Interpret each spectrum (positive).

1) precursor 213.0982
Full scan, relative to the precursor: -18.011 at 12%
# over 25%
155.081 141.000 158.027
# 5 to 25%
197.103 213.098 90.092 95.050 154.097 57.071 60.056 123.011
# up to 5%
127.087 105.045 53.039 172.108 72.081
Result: Ion formula probably C7H18NO4S+. What was isolated is the M+1 isotope of that ion. Observed at 1067 s. CE 30.

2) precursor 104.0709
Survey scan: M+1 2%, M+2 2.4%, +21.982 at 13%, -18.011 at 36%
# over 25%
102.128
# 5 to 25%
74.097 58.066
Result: Ion formula probably C4H10NO2+. Much of the strong signal is not assigned to this ion. Observed at 1061 s. CE 30.

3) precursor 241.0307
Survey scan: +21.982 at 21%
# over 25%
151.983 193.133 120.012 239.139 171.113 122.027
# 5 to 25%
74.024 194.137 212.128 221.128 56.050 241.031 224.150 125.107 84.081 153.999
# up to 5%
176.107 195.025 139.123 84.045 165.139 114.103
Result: [M+H]+ of C6H12N2O4S2; probably Cystine, NC(CSSCC(N)C(=O)O)C(=O)O or a near isomer. (p = 0.74). Observed at 1060 s. CE 30.
Structure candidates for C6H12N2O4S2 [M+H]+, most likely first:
  Cystine, NC(CSSCC(N)C(=O)O)C(=O)O 0.25
  something else 0.75
Annotated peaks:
  241.031 precursor
  153.999 C3H8NO2S2+ (C3H5NO2 lost)
  151.983 C3H6NO2S2+ (C3H7NO2 lost)
  122.027 C3H8NO2S+
  120.012 C3H6NO2S+
  84.081 C5H10N+
  74.024 C2H4NO2+
  56.050 C3H6N+

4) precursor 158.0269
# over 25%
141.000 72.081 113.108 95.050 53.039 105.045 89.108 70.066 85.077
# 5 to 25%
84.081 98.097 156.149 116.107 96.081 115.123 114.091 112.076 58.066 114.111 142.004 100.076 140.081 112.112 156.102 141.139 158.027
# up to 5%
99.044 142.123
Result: [M+H]+ of C6H7NO2S; probably Benzenesulfonamide, NS(=O)(=O)c1ccccc1 or a near isomer. Much of the strong signal is not assigned to this ion. The spectrum may be mixed. Observed at 1062 s. CE 30.

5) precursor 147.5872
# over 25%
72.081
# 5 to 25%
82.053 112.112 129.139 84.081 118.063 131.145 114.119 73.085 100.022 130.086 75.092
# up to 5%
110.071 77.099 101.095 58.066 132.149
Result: Unknown. The spectrum may be mixed. Observed at 1061 s. CE 30.

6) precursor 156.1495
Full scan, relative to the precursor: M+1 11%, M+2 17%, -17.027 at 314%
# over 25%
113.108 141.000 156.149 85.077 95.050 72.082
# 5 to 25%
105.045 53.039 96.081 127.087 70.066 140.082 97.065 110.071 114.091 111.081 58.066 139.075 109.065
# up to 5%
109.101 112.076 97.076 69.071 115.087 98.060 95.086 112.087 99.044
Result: Ion formula probably C8H18N3+. (p = 0.80). Observed at 1066 s. CE 30.
Annotated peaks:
  156.149 precursor
  113.108 C6H13N2+ (C2H5N lost)
  97.076 C5H9N2+ (C3H9N lost)
  96.081 C6H10N+ (C2H8N2 lost)
  85.077 C4H9N2+ (C4H9N lost)
  72.082 C4H10N+ (C4H8N2 lost)
  70.066 C4H8N+ (C4H10N2 lost)
  69.071 C5H9+ (C3H9N3 lost)
  58.066 C3H8N+ (C5H10N2 lost)
  53.039 C4H5+

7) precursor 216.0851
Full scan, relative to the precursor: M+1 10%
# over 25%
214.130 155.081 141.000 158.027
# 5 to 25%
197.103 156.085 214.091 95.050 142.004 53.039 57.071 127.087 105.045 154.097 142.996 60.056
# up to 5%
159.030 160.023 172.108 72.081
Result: Fragments with one fitting formula: 155.081 C7H11N2O2+, 105.045 C6H5N2+, 95.050 C6H7O+. Observed at 1066 s. CE 30.

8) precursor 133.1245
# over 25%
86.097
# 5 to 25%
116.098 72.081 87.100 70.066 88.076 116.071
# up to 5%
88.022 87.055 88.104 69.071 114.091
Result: Ion formula probably C6H15N2O+. What was isolated is the M+2 isotope of that ion. (p = 0.79) The spectrum may be mixed. Observed at 1065 s. CE 30.

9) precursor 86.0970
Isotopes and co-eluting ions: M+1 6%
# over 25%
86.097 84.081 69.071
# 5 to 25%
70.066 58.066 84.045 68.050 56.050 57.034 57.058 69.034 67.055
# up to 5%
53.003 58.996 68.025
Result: C5H12N+; most likely C5H11N as [M+H]+. No structure assigned. Observed at 1061 s. CE 30.

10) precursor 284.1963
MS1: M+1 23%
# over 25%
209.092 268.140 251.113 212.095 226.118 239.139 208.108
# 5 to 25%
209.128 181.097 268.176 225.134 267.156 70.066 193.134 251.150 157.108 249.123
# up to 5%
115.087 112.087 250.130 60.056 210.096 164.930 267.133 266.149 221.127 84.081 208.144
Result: Neutral losses: C2H7N to 239.139, C3H9NO2 to 193.134. Fragments with one fitting formula: 70.066 C4H8N+. Observed at 1064 s. CE 30.

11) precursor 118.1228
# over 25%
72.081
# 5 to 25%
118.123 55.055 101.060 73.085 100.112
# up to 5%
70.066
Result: Ion formula probably C6H16NO+. This ion alone may not settle the call. (p = 0.90) The spectrum may be mixed. Observed at 1067 s. CE 30.
Annotated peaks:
  118.123 precursor
  100.112 C6H14N+ (H2O lost)
  72.081 C4H10N+ (C2H6O lost)
  70.066 C4H8N+ (C2H8O lost)
  55.055 C4H7+ (C2H9NO lost)

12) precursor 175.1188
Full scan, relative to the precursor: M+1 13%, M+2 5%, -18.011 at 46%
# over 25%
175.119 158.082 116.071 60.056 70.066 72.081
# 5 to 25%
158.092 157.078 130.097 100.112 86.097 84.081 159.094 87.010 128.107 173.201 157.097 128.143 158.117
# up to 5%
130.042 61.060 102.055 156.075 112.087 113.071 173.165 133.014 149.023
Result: Ion formula C6H15N4O2+; adduct and structure open. (p = 0.98). Observed at 1060 s. CE 30.
Annotated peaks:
  175.119 precursor
  158.092 C6H12N3O2+ (NH3 lost)
  130.097 C5H12N3O+ (CH3NO lost)
  116.071 C5H10NO2+ (CH5N3 lost)
  113.071 C5H9N2O+ (CH6N2O lost)
  112.087 C5H10N3+ (CH5NO2 lost)
  102.055 C4H8NO2+ (C2H7N3 lost)
  86.097 C5H12N+ (CH3N3O2 lost)
  84.081 C5H10N+ (CH5N3O2 lost)
  72.081 C4H10N+
  70.066 C4H8N+

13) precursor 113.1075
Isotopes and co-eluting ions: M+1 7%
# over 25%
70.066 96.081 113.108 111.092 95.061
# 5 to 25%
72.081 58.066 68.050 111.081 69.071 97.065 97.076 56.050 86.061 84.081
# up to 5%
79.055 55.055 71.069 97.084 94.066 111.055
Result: C6H13N2+; most likely C6H12N2 as [M+H]+. No structure assigned. (p = 0.87). Observed at 1065 s. CE 30.
Annotated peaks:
  113.108 precursor
  97.076 C5H9N2+ (CH4 lost)
  96.081 C6H10N+ (NH3 lost)
  84.081 C5H10N+ (CH3N lost)
  72.081 C4H10N+ (C2H3N lost)
  70.066 C4H8N+ (C2H5N lost)
  69.071 C5H9+ (CH4N2 lost)
  68.050 C4H6N+ (C2H7N lost)
  58.066 C3H8N+ (C3H5N lost)
  56.050 C3H6N+ (C3H7N lost)
  55.055 C4H7+ (C2H6N2 lost)

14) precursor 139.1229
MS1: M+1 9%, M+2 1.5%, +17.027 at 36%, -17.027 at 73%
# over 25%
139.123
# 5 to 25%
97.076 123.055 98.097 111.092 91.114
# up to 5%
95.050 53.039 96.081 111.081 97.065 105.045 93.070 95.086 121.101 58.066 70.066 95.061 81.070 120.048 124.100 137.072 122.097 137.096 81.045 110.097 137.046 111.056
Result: Ion formula probably C8H15N2+. (p = 0.83). Observed at 1067 s. CE 30.
Annotated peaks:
  139.123 precursor
  122.097 C8H12N+ (NH3 lost)
  111.092 C6H11N2+ (C2H4 lost)
  110.097 C7H12N+ (CH3N lost)
  98.097 C6H12N+ (C2H3N lost)
  97.076 C5H9N2+ (C3H6 lost)
  96.081 C6H10N+ (C2H5N lost)
  95.086 C7H11+ (CH4N2 lost)
  95.061 C5H7N2+ (C3H8 lost)
  93.070 C7H9+ (CH6N2 lost)
  81.070 C6H9+ (C2H6N2 lost)
  81.045 C4H5N2+ (C4H10 lost)
  70.066 C4H8N+ (C4H7N lost)
  58.066 C3H8N+ (C5H7N lost)
  53.039 C4H5+ (C4H10N2 lost)

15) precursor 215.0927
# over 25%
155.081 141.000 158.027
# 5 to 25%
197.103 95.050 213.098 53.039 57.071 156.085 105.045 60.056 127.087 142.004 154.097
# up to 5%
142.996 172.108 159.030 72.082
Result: Fragments with one fitting formula: 127.087 C6H11N2O+, 105.045 C6H5N2+, 95.050 C6H7O+. The spectrum may be mixed. Observed at 1063 s. CE 30.

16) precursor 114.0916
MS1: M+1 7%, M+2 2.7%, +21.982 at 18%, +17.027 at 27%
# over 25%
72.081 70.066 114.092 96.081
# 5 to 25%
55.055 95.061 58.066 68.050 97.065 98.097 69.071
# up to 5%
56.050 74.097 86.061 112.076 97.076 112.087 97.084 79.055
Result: C6H12NO+; most likely C6H11NO as [M+H]+. No structure assigned. (p = 0.75). Observed at 1065 s. CE 30.
Annotated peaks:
  114.092 precursor
  97.065 C6H9O+ (NH3 lost)
  96.081 C6H10N+ (H2O lost)
  86.061 C4H8NO+ (C2H4 lost)
  72.081 C4H10N+ (C2H2O lost)
  70.066 C4H8N+ (C2H4O lost)
  69.071 C5H9+ (CH3NO lost)
  68.050 C4H6N+ (C2H6O lost)
  58.066 C3H8N+ (C3H4O lost)
  56.050 C3H6N+ (C3H6O lost)
  55.055 C4H7+ (C2H5NO lost)

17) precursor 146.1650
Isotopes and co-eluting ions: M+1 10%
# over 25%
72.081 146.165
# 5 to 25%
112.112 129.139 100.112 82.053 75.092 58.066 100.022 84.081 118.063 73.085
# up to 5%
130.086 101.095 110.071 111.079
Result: [M+H]+ of C7H19N3; probably spermidine, NCCCCNCCCN or a near isomer. Likely class: Organonitrogen compounds. (p = 0.82). Observed at 1063 s. CE 30.
Structure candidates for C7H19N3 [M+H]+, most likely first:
  spermidine, NCCCCNCCCN 0.46
  something else 0.54
Annotated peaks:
  146.165 precursor
  129.139 C7H17N2+ (NH3 lost)
  100.112 C6H14N+ (CH6N2 lost)
  75.092 C3H11N2+ (C4H9N lost)
  72.081 C4H10N+ (C3H10N2 lost)
  58.066 C3H8N+ (C4H12N2 lost)

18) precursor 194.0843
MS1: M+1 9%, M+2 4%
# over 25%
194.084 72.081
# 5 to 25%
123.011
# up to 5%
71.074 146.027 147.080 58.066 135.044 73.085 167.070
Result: Ion formula probably C7H16NO3S+. (p = 0.77). Observed at 1062 s. CE 30.
Annotated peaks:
  194.084 precursor
  146.027 C5H8NO2S+ (C2H8O lost)
  123.011 C3H7O3S+ (C4H9N lost)
  72.081 C4H10N+

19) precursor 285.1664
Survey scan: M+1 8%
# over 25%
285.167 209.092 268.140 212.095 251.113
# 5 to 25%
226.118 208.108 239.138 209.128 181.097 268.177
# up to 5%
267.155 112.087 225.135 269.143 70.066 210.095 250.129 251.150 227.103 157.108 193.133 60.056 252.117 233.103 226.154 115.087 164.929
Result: C11H21N6O3+; most likely C11H20N6O3 as [M+H]+. No structure assigned. (p = 0.77). Observed at 1063 s. CE 30.
Annotated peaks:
  285.167 precursor
  268.140 C11H18N5O3+ (NH3 lost)
  250.129 C11H16N5O2+ (H2O + NH3 lost)
  239.138 C10H17N5O2+•
  226.118 C10H16N3O3+ (CH5N3 lost)
  225.135 C10H17N4O2+ (CH4N2O lost)
  208.108 C10H14N3O2+ (CH7N3O lost)
  181.097 C9H13N2O2+
  157.108 C6H13N4O+
  112.087 C5H10N3+
  70.066 C4H8N+

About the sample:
Organism: Mus musculus gut microbiota
Instrument: Thermo Q Exactive Orbitrap
Study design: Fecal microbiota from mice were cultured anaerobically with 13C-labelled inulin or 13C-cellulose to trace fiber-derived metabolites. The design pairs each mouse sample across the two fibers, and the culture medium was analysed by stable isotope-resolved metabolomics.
Method: HILIC positive mode
Treatment: 13C-inulin
Material: culture medium of fecal microbiota
Dose: 4 g/L
Time: 24 h
Title: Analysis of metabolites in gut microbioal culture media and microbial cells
